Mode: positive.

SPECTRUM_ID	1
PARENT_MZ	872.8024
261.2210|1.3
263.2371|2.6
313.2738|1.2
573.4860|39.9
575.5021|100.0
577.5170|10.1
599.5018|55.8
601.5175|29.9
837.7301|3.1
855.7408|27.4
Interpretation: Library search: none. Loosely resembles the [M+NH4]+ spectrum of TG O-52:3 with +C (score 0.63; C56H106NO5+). No confident formula. Eluted at 822 s.

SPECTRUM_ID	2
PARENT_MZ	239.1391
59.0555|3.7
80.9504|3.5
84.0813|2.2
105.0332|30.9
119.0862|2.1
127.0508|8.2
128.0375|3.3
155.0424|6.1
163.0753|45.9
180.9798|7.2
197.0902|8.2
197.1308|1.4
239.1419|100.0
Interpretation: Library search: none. Ranked ion formulas (unconfirmed): C12H19N2O3+ (61% of fragment height). Eluted at 949 s.

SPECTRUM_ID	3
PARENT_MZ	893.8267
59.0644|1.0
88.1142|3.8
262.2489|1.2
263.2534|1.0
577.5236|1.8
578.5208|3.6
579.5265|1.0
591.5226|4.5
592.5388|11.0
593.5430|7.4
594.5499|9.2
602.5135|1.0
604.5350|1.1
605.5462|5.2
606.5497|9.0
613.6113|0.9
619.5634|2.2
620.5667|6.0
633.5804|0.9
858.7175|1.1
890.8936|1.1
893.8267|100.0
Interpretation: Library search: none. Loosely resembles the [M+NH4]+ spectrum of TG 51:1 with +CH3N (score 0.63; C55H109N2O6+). No confident formula. Eluted at 716 s.

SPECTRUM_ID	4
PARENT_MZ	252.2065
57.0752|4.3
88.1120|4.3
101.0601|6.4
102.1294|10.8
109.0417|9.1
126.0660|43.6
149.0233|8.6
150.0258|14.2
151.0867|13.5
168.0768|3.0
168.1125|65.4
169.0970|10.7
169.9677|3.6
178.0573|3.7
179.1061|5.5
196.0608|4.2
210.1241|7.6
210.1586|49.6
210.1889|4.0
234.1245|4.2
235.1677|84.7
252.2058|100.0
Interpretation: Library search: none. No confident formula. By mass alone: 102.1294 C6H16N+, 88.1120 C5H14N+. Eluted at 831 s.

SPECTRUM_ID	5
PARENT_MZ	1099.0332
547.4667|0.6
575.5001|3.2
601.5173|12.7
603.5339|3.0
629.5496|2.2 "C41H73O4+"
771.7206|1.6 "C51H95O4+"
773.7385|1.2 "C51H97O4+"
797.7382|0.7
799.7496|20.3 "C53H99O4+"
801.7656|16.8 "C53H101O4+"
825.7639|3.2
827.7774|1.6
1063.9915|0.6
1082.0070|3.2 "C71H133O6+"
1099.0316|100.0 "C71H136NO6+ (precursor)"
Interpretation: Ion formula probably C71H136NO6+. Eluted at 753 s.

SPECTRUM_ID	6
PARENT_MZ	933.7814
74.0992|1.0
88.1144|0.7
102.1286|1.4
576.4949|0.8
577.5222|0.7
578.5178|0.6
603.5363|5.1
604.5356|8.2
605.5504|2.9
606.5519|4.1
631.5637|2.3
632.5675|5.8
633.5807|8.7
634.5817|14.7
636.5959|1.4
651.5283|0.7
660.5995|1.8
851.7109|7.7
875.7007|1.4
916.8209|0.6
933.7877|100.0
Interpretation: Ion formula probably C61H105O6+. Eluted at 843 s.

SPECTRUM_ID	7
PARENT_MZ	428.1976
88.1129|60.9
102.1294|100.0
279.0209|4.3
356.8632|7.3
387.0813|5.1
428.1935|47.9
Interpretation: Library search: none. Ranked ion formulas (unconfirmed): C24H31NO4P+ (72% of fragment height). By mass alone: 102.1294 C6H16N+, 88.1129 C5H14N+. Eluted at 782 s.

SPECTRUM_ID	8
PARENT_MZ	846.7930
237.2204|1.7
263.2369|3.0
547.4706|77.5 "C35H63O4+"
548.4752|2.0
549.4862|100.0 "C35H65O4+"
551.5013|4.1 "C35H67O4+"
573.4860|76.3
575.5017|97.2 "C37H67O4+"
577.5179|2.8
601.5168|44.4
603.5325|7.5 "C39H71O4+"
811.7177|2.8
829.7241|16.4
Interpretation: Ion formula probably C54H104NO5+. Eluted at 765 s.

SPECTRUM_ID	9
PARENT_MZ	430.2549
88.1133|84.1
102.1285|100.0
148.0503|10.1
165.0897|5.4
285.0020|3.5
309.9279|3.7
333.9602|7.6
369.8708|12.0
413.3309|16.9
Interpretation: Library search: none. No confident formula. By mass alone: 102.1285 C6H16N+, 88.1133 C5H14N+. Eluted at 859 s.

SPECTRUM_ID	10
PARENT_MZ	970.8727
88.1135|18.2
116.1462|1.3
577.5331|0.5
601.5168|0.6
603.5463|1.1
673.6123|1.4 "C44H81O4+"
845.5297|0.6
953.8295|0.7
970.8759|100.0 "C62H116NO6+ (precursor)"
Interpretation: Ion formula probably C62H116NO6+. Eluted at 716 s.

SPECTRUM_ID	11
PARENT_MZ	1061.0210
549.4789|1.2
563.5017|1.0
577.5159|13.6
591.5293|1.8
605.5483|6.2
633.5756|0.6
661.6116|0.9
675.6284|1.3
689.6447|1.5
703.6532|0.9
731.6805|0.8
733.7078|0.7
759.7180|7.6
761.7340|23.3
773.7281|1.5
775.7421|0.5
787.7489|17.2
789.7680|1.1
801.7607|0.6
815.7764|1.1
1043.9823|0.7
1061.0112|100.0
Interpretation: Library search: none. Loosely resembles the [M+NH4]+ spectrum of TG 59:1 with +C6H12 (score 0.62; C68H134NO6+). No confident formula. Eluted at 761 s.

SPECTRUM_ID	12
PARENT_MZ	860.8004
263.2367|3.2
547.4716|2.7
561.4868|88.9 "C36H65O4+"
563.5018|100.0 "C36H67O4+"
573.4887|11.3
575.5029|55.0 "C37H67O4+"
577.5162|6.8 "C37H69O4+"
587.5015|44.7
589.5186|33.3 "C38H69O4+"
601.5168|62.2
603.5322|16.7 "C39H71O4+"
615.5325|2.4
825.7180|3.3
843.7411|18.6
Interpretation: Ion formula probably C55H106NO5+. Eluted at 825 s.

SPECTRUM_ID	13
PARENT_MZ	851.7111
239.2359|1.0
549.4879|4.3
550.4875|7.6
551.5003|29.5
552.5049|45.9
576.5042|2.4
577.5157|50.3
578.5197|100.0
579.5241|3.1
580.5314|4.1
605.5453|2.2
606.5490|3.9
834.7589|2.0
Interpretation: Ion formula probably C53H96NaO6+. This ion alone may not settle the call. Eluted at 731 s.

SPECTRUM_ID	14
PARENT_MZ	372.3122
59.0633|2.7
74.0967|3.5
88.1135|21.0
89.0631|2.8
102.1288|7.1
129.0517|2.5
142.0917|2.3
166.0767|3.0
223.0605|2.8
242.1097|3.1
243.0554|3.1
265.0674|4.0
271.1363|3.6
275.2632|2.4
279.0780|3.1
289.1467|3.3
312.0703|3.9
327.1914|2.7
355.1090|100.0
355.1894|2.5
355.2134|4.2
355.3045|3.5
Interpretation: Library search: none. No confident formula. By mass alone: 102.1288 C6H16N+, 88.1135 C5H14N+. Eluted at 907 s.

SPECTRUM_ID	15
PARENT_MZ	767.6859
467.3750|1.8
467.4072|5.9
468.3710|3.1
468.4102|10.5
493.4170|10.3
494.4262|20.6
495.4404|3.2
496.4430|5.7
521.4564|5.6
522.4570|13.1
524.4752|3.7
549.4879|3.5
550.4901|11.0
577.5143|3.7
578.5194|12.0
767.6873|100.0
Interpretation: Ion formula probably C47H92NO6+. The selected precursor is its M+1 isotope peak. Eluted at 839 s.

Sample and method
Source: Homo sapiens
Method: positive ion mode
Time: 7 days
Dose: 1 uM
Material: white adipose tissue
Study: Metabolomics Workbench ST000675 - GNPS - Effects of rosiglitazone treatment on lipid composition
